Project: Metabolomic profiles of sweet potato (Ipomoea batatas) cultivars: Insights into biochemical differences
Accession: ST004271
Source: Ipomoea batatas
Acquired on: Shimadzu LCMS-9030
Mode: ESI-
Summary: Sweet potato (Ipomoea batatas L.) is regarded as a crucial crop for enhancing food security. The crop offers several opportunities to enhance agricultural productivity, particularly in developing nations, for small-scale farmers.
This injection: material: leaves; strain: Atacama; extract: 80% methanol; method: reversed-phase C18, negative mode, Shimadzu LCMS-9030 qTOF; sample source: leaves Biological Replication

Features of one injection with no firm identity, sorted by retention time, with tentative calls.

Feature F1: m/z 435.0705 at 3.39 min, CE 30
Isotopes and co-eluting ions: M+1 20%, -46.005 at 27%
173.046 332 C7H9O5-
191.055 999 C7H11O6-
304.386 53
Tentative composition C17H20ClO11-. Another ion of the same compound would help confirm this.

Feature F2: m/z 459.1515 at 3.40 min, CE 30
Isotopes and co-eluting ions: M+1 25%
133.028 117 C8H5O2-
135.045 106 C8H7O2-
161.024 999 C9H5O3-
179.035 115 C9H7O4-
343.265 28
459.151 96 C20H27O12- (precursor)
[M-H]- of C20H28O12; a weak lead is CC(O)(CO)C(O)COC1OC(COC(=O)C=Cc2ccc(O)c(O)c2)C(O)C(O)C1O or something close to it.

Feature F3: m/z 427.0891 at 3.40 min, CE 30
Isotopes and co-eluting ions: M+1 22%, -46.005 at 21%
135.045 378 C8H7O2-
161.024 999 C9H5O3-
179.035 123 C9H7O4-
Composition C18H19O12-; not identified further.

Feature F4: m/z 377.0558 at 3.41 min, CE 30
135.046 915 C8H7O2-
179.035 603 C9H7O4-
241.003 999 C6H9O8S-
Composition C14H17O10S-; not identified further.

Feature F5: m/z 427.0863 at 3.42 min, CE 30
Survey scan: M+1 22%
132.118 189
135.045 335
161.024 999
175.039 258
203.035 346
No confident formula. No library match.

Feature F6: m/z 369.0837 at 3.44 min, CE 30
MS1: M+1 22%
127.040 65 C6H7O3-
129.017 64
207.051 999 C7H11O7-
C16H17O10-; most likely C16H18O10 as [M-H]-. No structure assigned.
Chance of each structure for C16H18O10 [M-H]-: 0.12 O=C(C=Cc1ccc(O)c(O)c1)OC1CC(O)(C(=O)O)C(O)C(O)C1O | 0.06 O=C(C=Cc1ccc(O)c(O)c1)OC1C(O)C(O)CC(O)(C(=O)O)C1O (in silico) | 0.82 not listed

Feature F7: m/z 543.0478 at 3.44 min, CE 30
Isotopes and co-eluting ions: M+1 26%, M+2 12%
189.529 43
301.035 999 C15H9O7-
463.091 401
C21H19O15S-; most likely C21H20O15S as [M-H]-. No structure assigned. Class: Flavonoids.

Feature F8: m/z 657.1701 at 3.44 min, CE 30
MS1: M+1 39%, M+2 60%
160.686 248
299.020 504
331.046 999 C16H11O8-
607.130 326 C27H27O16-
C28H33O18-; most likely C27H32O16 as [M+HCOO]-. No structure assigned. Another ion of the same compound would help confirm this.

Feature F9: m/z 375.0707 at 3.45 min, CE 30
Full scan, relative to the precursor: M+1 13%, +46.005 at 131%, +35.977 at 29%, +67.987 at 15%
155.371 250
201.016 999 C9H6NaO4-
214.814 342
Composition C16H16NaO9-; not identified further. Class: Cinnamic acids and derivatives. Another ion of the same compound would help confirm this.

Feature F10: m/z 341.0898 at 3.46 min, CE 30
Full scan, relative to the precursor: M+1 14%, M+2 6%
134.036 52
135.017 20
135.045 999 C8H7O2-
136.135 10
179.035 402 C9H7O4-
199.132 18
Likely Caffeic acid 3-glucoside, O=C(O)C=Cc1ccc(O)c(OC2OC(CO)C(O)C(O)C2O)c1 or a close isomer (C15H18O9, [M-H]-).
Chance of each structure for C15H18O9 [M-H]-: 0.10 Glucocaffeic acid, O=C(O)C=Cc1ccc(OC2OC(CO)C(O)C(O)C2O)c(O)c1 | 0.10 Caffeic acid hexoside, O=C(C=Cc1ccc(O)c(O)c1)OC1OC(CO)C(O)C(O)C1O | 0.06 Caffeic acid 3-glucoside, O=C(O)C=Cc1ccc(O)c(OC2OC(CO)C(O)C(O)C2O)c1 | 0.74 not listed

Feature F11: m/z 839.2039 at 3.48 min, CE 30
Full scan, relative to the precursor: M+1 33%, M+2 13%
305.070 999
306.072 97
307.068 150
Tentative composition C34H44ClO22-. Another ion of the same compound would help confirm this.

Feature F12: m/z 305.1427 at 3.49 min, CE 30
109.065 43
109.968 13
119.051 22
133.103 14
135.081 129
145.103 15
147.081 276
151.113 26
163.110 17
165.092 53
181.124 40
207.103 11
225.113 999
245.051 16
By mass alone: 135.081 C9H11O-. Tentative formulas, best first: C14H25O5S- (score 0.14, explains 77%). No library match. The spectrum may be mixed.

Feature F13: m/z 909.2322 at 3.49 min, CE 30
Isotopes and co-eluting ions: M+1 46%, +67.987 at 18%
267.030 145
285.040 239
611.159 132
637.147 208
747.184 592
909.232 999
Tentative composition C40H45O24-. This scan alone may not settle the call.

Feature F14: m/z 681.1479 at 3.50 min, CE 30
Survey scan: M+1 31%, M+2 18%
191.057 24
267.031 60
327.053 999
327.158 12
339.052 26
Tentative composition C33H29O16-. This scan alone may not settle the call.

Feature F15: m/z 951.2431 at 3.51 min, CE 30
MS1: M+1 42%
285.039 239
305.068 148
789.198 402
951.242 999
Tentative composition C42H47O25-. This scan alone may not settle the call.

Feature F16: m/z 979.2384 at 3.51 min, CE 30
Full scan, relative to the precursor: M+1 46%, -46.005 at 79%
191.056 373 C7H11O6-
353.088 999 C16H17O9-
625.143 329
Tentative composition C43H47O26-.

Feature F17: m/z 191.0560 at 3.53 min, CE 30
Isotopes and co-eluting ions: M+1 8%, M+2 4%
109.030 999 C6H5O2-
127.039 813
Tentative composition C7H11O6-. May be an in-source fragment.

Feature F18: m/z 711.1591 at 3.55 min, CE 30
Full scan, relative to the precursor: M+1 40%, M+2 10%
191.056 999 C7H11O6-
269.082 56 C16H13O4-
353.089 340
375.067 29
C34H31O17-; most likely C34H32O17 as [M-H]-. No structure assigned.

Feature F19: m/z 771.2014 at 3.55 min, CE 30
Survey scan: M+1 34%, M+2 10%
299.018 39
301.036 186
463.089 226 C21H19O12-
608.143 150 C20H32O21-•
609.147 545 C27H29O16-
771.200 999 C33H39O21- (precursor)
[M-H]- of C33H40O21; a weak lead is moricandin, CC1OC(Oc2cc(O)c3c(=O)c(OC4OC(CO)C(O)C(O)C4O)c(-c4ccc(OC5OC(CO)C(O)C(O)C5O)c(O)c4)oc3c2)C(O)C(O)C1O or something close to it. Class: Flavonoids.

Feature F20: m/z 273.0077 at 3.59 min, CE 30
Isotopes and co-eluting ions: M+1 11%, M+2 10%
133.029 331 C8H5O2-
134.038 866 C8H6O2-•
161.024 883 C9H5O3-
193.051 999 C10H9O4-
[M-H]- of C10H10O7S; a weak lead is methyl 3-(4-hydroxy-3-sulfooxyphenyl)prop-2-enoate, COC(=O)C=Cc1ccc(O)c(OS(=O)(=O)O)c1 or something close to it.
Chance of each structure for C10H10O7S [M-H]-: 0.08 methyl 3-(4-hydroxy-3-sulfooxyphenyl)prop-2-enoate, COC(=O)C=Cc1ccc(O)c(OS(=O)(=O)O)c1 | 0.06 methyl 3-(3-hydroxy-4-sulfooxyphenyl)prop-2-enoate, COC(=O)C=Cc1ccc(OS(=O)(=O)O)c(O)c1 | 0.86 not listed

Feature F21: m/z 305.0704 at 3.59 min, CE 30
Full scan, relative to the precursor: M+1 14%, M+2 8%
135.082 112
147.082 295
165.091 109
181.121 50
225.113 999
Precursor loses SO3 to 225.113. Tentative formulas, best first: C12H17O7S- (score 0.71, explains 77%). If right, neutral C12H18O7S, [M-H]-. If C12H17O7S-: fragments: 225.113 C12H17O4-, 165.091 C10H13O2-, 147.082 C10H11O-, 135.082 C9H11O-. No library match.

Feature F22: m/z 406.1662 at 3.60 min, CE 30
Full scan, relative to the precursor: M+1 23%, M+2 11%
128.034 733
143.046 999 C5H7N2O3-
179.046 300 C8H7N2O3-
[M-H]- of C16H29N3O7S; a weak lead is CCCCCC(O)SCC(NC(=O)CCC(N)C(=O)O)C(=O)NCC(=O)O or something close to it.

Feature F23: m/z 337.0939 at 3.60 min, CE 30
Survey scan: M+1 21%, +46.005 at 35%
119.050 105 C8H7O-
163.040 174 C9H7O3-
173.046 136 C7H9O5-
191.056 999 C7H11O6-
Tentatively O=C(C=Cc1ccc(O)cc1)OC1CC(O)(C(=O)O)CC(O)C1O (C16H18O8, [M-H]-). Class: Organooxygen compounds.
Chance of each structure for C16H18O8 [M-H]-: 0.58 O=C(C=Cc1ccc(O)cc1)OC1CC(O)(C(=O)O)CC(O)C1O | 0.08 O=C(C=Cc1ccc(O)cc1)OC1(C(=O)O)CC(O)C(O)C(O)C1 | 0.03 4-P-Coumaroylquinic acid, O=C(C=Cc1ccc(O)cc1)OC1C(O)CC(O)(C(=O)O)CC1O | 0.31 not listed

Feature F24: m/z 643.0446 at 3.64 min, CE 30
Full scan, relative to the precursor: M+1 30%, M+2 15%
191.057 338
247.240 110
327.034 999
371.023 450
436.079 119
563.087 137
Precursor loses SO3 to 563.087. Tentative formulas, best first: C25H23O16S2- (score 0.16, explains 90%). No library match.

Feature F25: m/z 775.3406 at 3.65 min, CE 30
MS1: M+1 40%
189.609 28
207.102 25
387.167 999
Composition C36H55O18-; not identified further. Another ion of the same compound would help confirm this.

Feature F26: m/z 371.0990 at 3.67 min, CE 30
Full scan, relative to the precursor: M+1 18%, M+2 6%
113.025 356 C5H5O3-
121.031 999
135.045 229 C8H7O2-
145.031 581
146.037 561 C9H6O2-•
158.037 300 C10H6O2-•
173.024 160
190.028 381 C10H6O4-•
205.050 500 C11H9O4-
249.062 553 C9H13O8-
Tentative composition C16H19O10-.

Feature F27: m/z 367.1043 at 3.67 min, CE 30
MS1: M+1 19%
109.030 42 C6H5O2-
127.039 39
134.037 330 C8H6O2-•
173.045 365 C7H9O5-
191.056 999 C7H11O6- quinate
193.050 159 C10H9O4-
[M-H]- of C17H20O9, probably 3-O-Feruloylquinic acid, COc1cc(C=CC(=O)OC2CC(O)(C(=O)O)CC(O)C2O)ccc1O.
Chance of each structure for C17H20O9 [M-H]-: 0.77 3-O-Feruloylquinic acid, COc1cc(C=CC(=O)OC2CC(O)(C(=O)O)CC(O)C2O)ccc1O | 0.09 4-Feruloylquinic acid, COc1cc(C=CC(=O)OC2C(O)CC(O)(C(=O)O)CC2O)ccc1O | 0.14 not listed

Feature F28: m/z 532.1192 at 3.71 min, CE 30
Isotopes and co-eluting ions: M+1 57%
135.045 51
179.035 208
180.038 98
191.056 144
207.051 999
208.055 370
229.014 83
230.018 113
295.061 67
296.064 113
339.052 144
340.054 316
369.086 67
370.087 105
C25H23O13-; most likely C25H24O13 as [M-H]-. No structure assigned. What was isolated is the M+1 isotope of that ion.

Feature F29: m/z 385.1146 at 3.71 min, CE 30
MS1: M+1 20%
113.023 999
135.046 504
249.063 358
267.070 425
Tentative composition C17H21O10-. This scan alone may not settle the call.
